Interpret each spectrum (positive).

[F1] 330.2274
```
57.078 471
88.112 1000 [C5H14N+]
160.985 454
169.086 621 [C9H13O3+]
198.823 504
```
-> Ion formula probably C17H32NO5+. The spectrum may be mixed. It comes off at 1724 s. CE 30.

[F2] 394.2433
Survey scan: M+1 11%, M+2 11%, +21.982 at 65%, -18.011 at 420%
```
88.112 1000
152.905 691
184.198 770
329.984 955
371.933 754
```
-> Ion formula probably C18H36NO8+. This ion alone may not settle the call. Much of the strong signal is not assigned to this ion. It comes off at 1724 s. CE 30.

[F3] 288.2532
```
61.080 284
88.075 629 [C4H10NO+]
97.065 350 [C6H9O+]
106.086 1000 [C4H12NO2+]
113.060 337 [C6H9O2+]
```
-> Tentatively Lauryl diethanolamide, CCCCCCCCCCCC(=O)N(CCO)CCO or a related isomer (C16H33NO3, [M+H]+). The spectrum may be mixed. It comes off at 1725 s. CE 30.
Ranked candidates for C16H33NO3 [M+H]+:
- Lauryl diethanolamide, CCCCCCCCCCCC(=O)N(CCO)CCO, p=0.32
- other, p=0.68

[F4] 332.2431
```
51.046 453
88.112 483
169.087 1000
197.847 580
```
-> Ion formula probably C17H34NO5+. A better scan would help confirm this. The spectrum may be mixed. It comes off at 1725 s. CE 30.

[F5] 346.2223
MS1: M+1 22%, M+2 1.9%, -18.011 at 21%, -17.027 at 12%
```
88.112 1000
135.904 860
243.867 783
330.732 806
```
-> Ion formula probably C17H32NO6+. A better scan would help confirm this. Much of the strong signal is not assigned to this ion. It comes off at 1725 s. CE 30.

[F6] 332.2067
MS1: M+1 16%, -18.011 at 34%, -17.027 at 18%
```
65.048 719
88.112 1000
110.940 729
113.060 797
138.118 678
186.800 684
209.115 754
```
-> Ion formula probably C16H30NO6+. A better scan would help confirm this. Much of the strong signal is not assigned to this ion. It comes off at 1726 s. CE 30.

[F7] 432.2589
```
60.003 198
88.112 1000 [C5H14N+]
97.064 287 [C6H9O+]
99.044 237 [C5H7O2+]
116.886 177
123.080 205 [C8H11O+]
128.115 239
156.976 222
```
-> Ion formula probably C21H38NO8+. A better scan would help confirm this. The spectrum may be mixed. It comes off at 1726 s. CE 30.

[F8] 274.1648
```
101.059 351 [C5H9O2+]
111.044 356 [C6H7O2+]
113.060 723 [C6H9O2+]
128.130 298
193.122 740 [C12H17O2+ loss of CH7NO3]
211.134 862
221.117 648 [C13H17O3+ loss of 2 H2O + NH3]
239.130 1000
240.792 316
```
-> C13H24NO5+; most likely C13H20O5 as [M+NH4]+. No structure assigned. The spectrum may be mixed. It comes off at 1726 s. CE 30.

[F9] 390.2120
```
74.096 436
88.112 1000
97.064 576 [C6H9O+]
125.061 328
169.086 566 [C9H13O3+]
180.092 348 [C14H12+•]
221.972 316
289.044 346
```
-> Ion formula probably C18H32NO8+. The spectrum may be mixed. It comes off at 1726 s. CE 30.

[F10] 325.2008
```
94.973 733
97.064 791 [C6H9O+]
123.081 1000 [C8H11O+]
209.878 621
```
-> Ion formula C18H29O5+; adduct and structure open. A better scan would help confirm this. The spectrum may be mixed. It comes off at 1726 s. CE 30.
Ranked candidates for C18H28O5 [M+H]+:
- CC(C)CC1C(=O)OC2OC3(C)CCC4C(C)CCC1C24OO3, p=0.33
- C=C(C)OC1OC2OC3(C)CCC4C(C)CCC(C1C)C24OO3, p=0.05
- CC(C)C1C(=O)OC2OC3(C)CCC4C(C)CCC1(C)C24OO3, p=0.03
- other, p=0.59

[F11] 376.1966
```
88.112 1000
97.065 540 [C6H9O+]
99.044 735 [C5H7O2+]
113.059 659 [C6H9O2+]
115.076 792 [C6H11O2+]
123.081 680 [C8H11O+]
```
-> Ion formula probably C17H30NO8+. The spectrum may be mixed. It comes off at 1726 s. CE 30.

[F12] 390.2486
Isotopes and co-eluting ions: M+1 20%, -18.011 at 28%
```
74.096 553 [C4H12N+]
88.112 1000 [C5H14N+]
97.065 422 [C6H9O+]
99.044 343 [C5H7O2+]
101.060 255 [C5H9O2+]
113.059 391 [C6H9O2+]
115.075 315 [C6H11O2+]
123.080 358 [C8H11O+]
149.023 386 [C8H5O3+]
169.086 518 [C9H13O3+]
```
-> Ion formula probably C19H36NO7+. A better scan would help confirm this. It comes off at 1727 s. CE 30.

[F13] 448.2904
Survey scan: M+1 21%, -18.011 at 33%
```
88.112 1000 [C5H14N+]
97.065 140 [C6H9O+]
99.044 175 [C5H7O2+]
112.049 137
113.059 176 [C6H9O2+]
115.075 162 [C6H11O2+]
137.097 175 [C9H13O+]
141.090 158
```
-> Ion formula probably C22H42NO8+. It comes off at 1727 s. CE 30.

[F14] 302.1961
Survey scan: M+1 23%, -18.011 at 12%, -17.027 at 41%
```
50.896 625
86.881 571
92.010 560
99.044 1000 [C5H7O2+]
```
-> Ion formula probably C15H28NO5+. It comes off at 1727 s. CE 30.

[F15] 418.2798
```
74.096 886 [C4H12N+]
88.112 1000 [C5H14N+]
114.870 387
123.080 384 [C8H11O+]
231.777 368
```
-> Ion formula C21H40NO7+; adduct and structure open. A better scan would help confirm this. The spectrum may be mixed. It comes off at 1727 s. CE 30.

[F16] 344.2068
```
60.928 499
74.097 611 [C4H12N+]
88.112 1000 [C5H14N+]
262.112 552
```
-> Ion formula probably C17H30NO6+. This ion alone may not settle the call. The spectrum may be mixed. It comes off at 1727 s. CE 30.

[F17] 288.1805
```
61.933 214
65.940 216
71.040 233
88.076 287 [C4H10NO+]
106.086 1000 [C4H12NO2+]
```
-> Ion formula probably C14H26NO5+. The spectrum may be mixed. It comes off at 1727 s. CE 30.

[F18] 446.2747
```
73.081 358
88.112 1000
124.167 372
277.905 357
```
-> Ion formula probably C22H40NO8+. A better scan would help confirm this. Much of the strong signal is not assigned to this ion. The spectrum may be mixed. It comes off at 1727 s. CE 30.

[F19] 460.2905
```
59.060 840
74.097 773 [C4H12N+]
88.112 1000 [C5H14N+]
102.128 907 [C6H16N+]
119.086 709 [C9H11+]
258.860 796
```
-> Ion formula probably C23H42NO8+. A better scan would help confirm this. The spectrum may be mixed. It comes off at 1728 s. CE 30.

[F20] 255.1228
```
99.044 521 [C5H7O2+]
111.044 1000 [C6H7O2+]
195.138 567
237.185 517
```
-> Ion formula probably C13H19O5+. A better scan would help confirm this. The spectrum may be mixed. It comes off at 1728 s. CE 30.

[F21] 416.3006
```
58.912 500
74.096 323 [C4H12N+]
88.112 1000 [C5H14N+]
98.982 348
```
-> Ion formula probably C22H42NO6+. A better scan would help confirm this. The spectrum may be mixed. It comes off at 1728 s. CE 30.

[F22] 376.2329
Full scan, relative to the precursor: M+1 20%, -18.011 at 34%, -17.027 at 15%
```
52.974 463
88.112 923 [C5H14N+]
97.065 1000 [C6H9O+]
99.044 671 [C5H7O2+]
101.060 489 [C5H9O2+]
113.060 704 [C6H9O2+]
181.804 551
```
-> Ion formula probably C18H34NO7+. A better scan would help confirm this. It comes off at 1729 s. CE 30.

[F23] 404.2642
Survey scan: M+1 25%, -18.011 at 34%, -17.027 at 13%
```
88.112 1000 [C5H14N+]
95.085 356 [C7H11+]
97.065 369 [C6H9O+]
189.049 385
390.834 312
```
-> Ion formula probably C20H38NO7+. A better scan would help confirm this. It comes off at 1729 s. CE 30.

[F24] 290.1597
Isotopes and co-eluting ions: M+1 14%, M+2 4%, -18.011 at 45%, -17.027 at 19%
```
101.059 218 [C5H9O2+]
111.045 198 [C6H7O2+]
121.102 212 [C9H13+]
127.076 487 [C7H11O2+]
169.087 1000
215.235 182
227.128 301 [C12H19O4+ loss of CH5NO2]
```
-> Ion formula C13H24NO6+; adduct and structure open. It comes off at 1729 s. CE 30.

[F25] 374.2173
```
74.096 1000 [C4H12N+]
88.112 881 [C5H14N+]
113.060 478 [C6H9O2+]
297.159 411
```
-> Ion formula probably C18H32NO7+. A better scan would help confirm this. The spectrum may be mixed. It comes off at 1729 s. CE 30.

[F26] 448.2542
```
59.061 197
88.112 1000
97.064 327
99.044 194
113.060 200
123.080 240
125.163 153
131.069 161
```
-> Low-mass fragments fit 123.080 C8H11O+, 113.060 C6H9O2+, 99.044 C5H7O2+, 97.064 C6H9O+, 88.112 C5H14N+, 59.061 C2H7N2+. The spectrum may be mixed. It comes off at 1729 s. CE 30.

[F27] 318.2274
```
52.065 220
52.946 241
97.065 602 [C6H9O+]
99.044 1000 [C5H7O2+]
101.059 564 [C5H9O2+]
113.059 667 [C6H9O2+]
115.075 329 [C6H11O2+]
123.080 230 [C8H11O+]
157.087 343
223.132 225 [C13H19O3+ loss of C3H13NO2]
```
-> Ion formula probably C16H32NO5+. The spectrum may be mixed. It comes off at 1729 s. CE 30.

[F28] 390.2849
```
74.096 770 [C4H12N+]
88.112 826 [C5H14N+]
97.065 512 [C6H9O+]
99.044 716 [C5H7O2+]
149.024 1000 [C8H5O3+]
```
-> Ion formula probably C20H40NO6+. A better scan would help confirm this. The spectrum may be mixed. It comes off at 1729 s. CE 30.

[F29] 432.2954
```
58.922 240
88.112 1000 [C5H14N+]
97.065 373 [C6H9O+]
99.044 296 [C5H7O2+]
```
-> Ion formula probably C22H42NO7+. The spectrum may be mixed. It comes off at 1730 s. CE 30.

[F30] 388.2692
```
74.097 219 [C4H12N+]
88.112 1000 [C5H14N+]
113.060 219 [C6H9O2+]
224.179 208
```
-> Ion formula probably C20H38NO6+. The spectrum may be mixed. It comes off at 1730 s. CE 30.

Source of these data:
Organism: Caenorhabditis elegans
Instrument: Thermo Orbitrap ID-X Tribrid
Material: whole worms (day 1 adults)
Genotype: wild type
Time: day 1 adult
Medium: NGM plates with OP50, 51 mM NaCl
Method: positive mode lipidomics, C18
Sample: sample source: C.Elegans tissue
Dataset: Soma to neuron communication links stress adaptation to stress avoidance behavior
